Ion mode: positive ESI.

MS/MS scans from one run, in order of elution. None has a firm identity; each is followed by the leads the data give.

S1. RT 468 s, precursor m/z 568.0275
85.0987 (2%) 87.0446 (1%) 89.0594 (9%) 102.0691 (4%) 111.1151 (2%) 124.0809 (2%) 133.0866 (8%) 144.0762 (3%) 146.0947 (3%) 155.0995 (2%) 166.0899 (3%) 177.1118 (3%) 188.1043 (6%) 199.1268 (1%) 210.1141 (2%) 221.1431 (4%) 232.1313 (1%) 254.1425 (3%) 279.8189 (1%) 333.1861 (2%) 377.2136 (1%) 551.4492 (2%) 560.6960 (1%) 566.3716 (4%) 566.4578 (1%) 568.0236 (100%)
Low-mass fragments fit 144.0762 C5H10N3O2+, 89.0594 C4H9O2+, 87.0446 C4H7O2+. Possible markers: 89.0594 (polyethylene glycol unit).

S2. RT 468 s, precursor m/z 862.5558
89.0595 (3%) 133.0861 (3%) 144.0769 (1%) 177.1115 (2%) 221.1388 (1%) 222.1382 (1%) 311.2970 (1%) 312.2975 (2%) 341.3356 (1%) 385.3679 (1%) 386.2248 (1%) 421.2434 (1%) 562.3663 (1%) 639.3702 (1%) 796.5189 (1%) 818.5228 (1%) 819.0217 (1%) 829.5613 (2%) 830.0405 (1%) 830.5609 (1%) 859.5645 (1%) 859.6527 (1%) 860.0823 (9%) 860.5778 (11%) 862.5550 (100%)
Low-mass fragments fit 133.0861 C6H13O3+, 89.0595 C4H9O2+. Possible markers: 133.0861 (polyethylene glycol unit), 89.0595 (polyethylene glycol unit).

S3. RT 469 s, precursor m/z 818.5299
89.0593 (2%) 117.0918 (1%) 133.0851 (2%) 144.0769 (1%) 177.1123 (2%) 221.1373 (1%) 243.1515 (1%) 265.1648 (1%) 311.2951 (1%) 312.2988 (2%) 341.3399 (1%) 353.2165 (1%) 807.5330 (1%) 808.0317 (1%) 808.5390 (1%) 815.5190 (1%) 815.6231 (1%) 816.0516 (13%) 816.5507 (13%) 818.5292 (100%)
Ion formula probably C46H77NO9P+. A better scan would help confirm this.

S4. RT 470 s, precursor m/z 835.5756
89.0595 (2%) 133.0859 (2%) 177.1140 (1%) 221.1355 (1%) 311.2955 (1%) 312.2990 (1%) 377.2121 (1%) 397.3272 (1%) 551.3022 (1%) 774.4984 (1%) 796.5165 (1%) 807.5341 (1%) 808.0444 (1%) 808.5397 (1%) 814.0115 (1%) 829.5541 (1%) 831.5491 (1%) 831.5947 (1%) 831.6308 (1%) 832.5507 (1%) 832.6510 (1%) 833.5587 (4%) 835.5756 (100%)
Ion formula probably C42H84NaO14+. Another ion of the same compound would help confirm this.

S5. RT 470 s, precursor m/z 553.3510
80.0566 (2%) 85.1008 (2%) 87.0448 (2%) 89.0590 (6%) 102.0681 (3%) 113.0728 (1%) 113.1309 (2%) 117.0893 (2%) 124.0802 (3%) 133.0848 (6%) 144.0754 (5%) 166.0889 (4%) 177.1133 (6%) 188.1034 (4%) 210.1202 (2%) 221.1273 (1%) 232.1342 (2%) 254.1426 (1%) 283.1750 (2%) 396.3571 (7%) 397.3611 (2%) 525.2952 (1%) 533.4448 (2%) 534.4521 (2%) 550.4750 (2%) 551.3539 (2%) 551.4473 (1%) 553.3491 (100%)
Ion formula probably C32H50NaO6+. A better scan would help confirm this.

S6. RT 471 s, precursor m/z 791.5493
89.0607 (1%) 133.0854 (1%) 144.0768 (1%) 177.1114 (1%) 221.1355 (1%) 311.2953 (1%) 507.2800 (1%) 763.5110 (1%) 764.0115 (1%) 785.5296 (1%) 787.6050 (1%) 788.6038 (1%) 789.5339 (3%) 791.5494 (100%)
The ion is C40H80NaO13+. Another ion of the same compound would help confirm this.

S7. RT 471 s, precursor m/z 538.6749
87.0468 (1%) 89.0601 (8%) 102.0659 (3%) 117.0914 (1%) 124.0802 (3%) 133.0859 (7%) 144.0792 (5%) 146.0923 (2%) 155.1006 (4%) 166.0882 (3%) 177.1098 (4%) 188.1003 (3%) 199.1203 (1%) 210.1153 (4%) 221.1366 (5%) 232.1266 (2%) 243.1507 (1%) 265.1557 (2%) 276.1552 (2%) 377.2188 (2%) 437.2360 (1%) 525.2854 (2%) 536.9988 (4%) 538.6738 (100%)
Low-mass fragments fit 146.0923 C5H12N3O2+, 133.0859 C6H13O3+, 117.0914 C6H13O2+, 102.0659 C3H8N3O+, 89.0601 C4H9O2+. Possible markers: 133.0859 (polyethylene glycol unit), 89.0601 (polyethylene glycol unit).

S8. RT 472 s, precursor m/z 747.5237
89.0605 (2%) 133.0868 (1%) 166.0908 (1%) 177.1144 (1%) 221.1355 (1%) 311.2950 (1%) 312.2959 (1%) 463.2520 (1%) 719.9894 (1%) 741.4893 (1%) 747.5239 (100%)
Ion formula probably C38H76NaO12+. A better scan would help confirm this.

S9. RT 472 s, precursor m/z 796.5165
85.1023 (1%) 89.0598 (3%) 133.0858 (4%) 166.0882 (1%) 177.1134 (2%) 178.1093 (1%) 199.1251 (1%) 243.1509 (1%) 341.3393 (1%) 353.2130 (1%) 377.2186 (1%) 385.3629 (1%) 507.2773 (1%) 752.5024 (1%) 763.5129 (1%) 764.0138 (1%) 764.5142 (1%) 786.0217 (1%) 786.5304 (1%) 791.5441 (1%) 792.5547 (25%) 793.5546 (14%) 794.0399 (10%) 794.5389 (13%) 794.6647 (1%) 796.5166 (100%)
Low-mass fragments fit 133.0858 C6H13O3+, 89.0598 C4H9O2+. Possible markers: 133.0858 (polyethylene glycol unit).

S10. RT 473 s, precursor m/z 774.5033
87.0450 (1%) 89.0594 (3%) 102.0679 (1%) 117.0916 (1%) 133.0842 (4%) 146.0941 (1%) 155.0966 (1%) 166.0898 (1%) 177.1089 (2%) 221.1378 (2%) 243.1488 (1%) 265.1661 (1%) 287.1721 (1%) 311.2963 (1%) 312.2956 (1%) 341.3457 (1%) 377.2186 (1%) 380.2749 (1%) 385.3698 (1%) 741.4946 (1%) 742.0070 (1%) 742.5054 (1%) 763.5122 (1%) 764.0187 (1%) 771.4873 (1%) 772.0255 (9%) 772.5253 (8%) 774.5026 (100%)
Low-mass fragments fit 117.0916 C6H13O2+, 89.0594 C4H9O2+. Possible markers: 89.0594 (polyethylene glycol unit).

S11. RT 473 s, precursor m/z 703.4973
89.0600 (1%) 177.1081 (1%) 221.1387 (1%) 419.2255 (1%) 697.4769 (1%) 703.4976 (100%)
C36H72NaO11+; most likely C36H72O11 as [M+Na]+. No structure assigned. A better scan would help confirm this.
Possible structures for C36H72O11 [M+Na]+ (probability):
  CCCCCCCCCCCCCCCCCC(=O)OCCOCCOCCOCCOCCOCCOCCOCCOCCO, p=0.35
  something else, p=0.65
Peaks:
  89.0600 C4H9O2+
  221.1387 C10H21O5+
  419.2255 C18H36NaO9+
  703.4976 precursor

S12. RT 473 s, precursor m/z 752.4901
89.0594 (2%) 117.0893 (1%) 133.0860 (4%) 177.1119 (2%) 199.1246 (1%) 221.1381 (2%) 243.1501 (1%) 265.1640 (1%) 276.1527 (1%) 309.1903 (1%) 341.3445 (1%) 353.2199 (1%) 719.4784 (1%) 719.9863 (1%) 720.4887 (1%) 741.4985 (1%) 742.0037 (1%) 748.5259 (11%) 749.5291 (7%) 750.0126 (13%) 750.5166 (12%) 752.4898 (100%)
Low-mass fragments fit 133.0860 C6H13O3+, 89.0594 C4H9O2+. Possible markers: 133.0860 (polyethylene glycol unit), 89.0594 (polyethylene glycol unit).

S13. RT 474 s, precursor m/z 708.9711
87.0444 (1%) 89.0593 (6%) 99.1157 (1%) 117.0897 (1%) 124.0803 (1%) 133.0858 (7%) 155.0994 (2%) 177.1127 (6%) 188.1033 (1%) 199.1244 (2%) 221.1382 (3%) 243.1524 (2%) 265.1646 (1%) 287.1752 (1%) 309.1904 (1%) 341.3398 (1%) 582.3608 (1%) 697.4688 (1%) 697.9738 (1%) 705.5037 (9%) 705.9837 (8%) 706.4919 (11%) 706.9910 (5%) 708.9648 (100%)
Low-mass fragments fit 133.0858 C6H13O3+, 89.0593 C4H9O2+, 87.0444 C4H7O2+. Possible markers: 133.0858 (polyethylene glycol unit), 89.0593 (polyethylene glycol unit).

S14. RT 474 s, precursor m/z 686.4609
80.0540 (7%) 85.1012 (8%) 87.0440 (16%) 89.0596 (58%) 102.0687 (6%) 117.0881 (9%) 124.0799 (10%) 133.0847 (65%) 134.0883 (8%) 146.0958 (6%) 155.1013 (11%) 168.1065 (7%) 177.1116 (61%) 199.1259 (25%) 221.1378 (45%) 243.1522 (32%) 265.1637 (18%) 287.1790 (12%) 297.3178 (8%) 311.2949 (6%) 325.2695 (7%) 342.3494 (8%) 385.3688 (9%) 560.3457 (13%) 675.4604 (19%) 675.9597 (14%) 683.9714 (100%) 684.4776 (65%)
Low-mass fragments fit 146.0958 C10H12N+, 89.0596 C4H9O2+, 87.0440 C4H7O2+, 85.1012 C6H13+. Possible markers: 89.0596 (polyethylene glycol unit).

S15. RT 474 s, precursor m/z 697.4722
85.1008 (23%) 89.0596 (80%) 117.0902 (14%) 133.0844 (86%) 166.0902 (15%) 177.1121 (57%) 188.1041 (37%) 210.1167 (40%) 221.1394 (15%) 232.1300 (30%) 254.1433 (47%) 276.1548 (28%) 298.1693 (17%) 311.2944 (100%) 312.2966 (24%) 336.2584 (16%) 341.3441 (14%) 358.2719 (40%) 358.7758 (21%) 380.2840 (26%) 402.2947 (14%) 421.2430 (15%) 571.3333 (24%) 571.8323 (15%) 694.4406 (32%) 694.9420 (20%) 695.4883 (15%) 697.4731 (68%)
Low-mass fragments fit 89.0596 C4H9O2+, 85.1008 C6H13+. Possible markers: 89.0596 (polyethylene glycol unit).

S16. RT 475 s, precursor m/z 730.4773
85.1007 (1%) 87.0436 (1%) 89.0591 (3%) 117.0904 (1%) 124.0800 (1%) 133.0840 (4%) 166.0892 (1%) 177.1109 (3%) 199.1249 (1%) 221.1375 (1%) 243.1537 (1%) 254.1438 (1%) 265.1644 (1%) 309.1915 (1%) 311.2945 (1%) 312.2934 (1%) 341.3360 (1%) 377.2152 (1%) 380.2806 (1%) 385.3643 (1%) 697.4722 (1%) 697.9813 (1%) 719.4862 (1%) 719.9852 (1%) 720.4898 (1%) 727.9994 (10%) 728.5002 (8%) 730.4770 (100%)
Low-mass fragments fit 89.0591 C4H9O2+, 87.0436 C4H7O2+, 85.1007 C6H13+. Possible markers: 89.0591 (polyethylene glycol unit).

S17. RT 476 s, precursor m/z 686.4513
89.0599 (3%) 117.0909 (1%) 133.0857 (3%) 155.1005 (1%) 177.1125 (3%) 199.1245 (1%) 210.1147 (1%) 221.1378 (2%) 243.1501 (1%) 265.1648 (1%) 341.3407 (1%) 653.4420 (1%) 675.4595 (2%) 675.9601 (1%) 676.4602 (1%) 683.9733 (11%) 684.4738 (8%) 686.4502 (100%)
Low-mass fragments fit 133.0857 C6H13O3+, 89.0599 C4H9O2+. Possible markers: 133.0857 (polyethylene glycol unit), 89.0599 (polyethylene glycol unit).

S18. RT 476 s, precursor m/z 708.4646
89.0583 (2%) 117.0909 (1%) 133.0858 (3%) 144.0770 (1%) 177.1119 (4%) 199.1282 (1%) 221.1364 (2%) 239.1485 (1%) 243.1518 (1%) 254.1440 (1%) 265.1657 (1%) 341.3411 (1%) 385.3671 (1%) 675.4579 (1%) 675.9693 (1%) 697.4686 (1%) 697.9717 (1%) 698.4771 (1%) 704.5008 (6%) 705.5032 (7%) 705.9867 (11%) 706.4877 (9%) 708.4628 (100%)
Low-mass fragments fit 133.0858 C6H13O3+, 117.0909 C6H13O2+. Possible markers: 133.0858 (polyethylene glycol unit).

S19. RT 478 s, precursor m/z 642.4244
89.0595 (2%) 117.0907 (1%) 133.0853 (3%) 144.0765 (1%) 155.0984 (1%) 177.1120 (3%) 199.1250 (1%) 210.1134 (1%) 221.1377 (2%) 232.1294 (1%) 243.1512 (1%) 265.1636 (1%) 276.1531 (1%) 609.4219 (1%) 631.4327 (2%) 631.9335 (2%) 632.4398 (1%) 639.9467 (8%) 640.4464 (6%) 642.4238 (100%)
Low-mass fragments fit 144.0765 C5H10N3O2+, 117.0907 C6H13O2+, 89.0595 C4H9O2+. Possible markers: 89.0595 (polyethylene glycol unit).
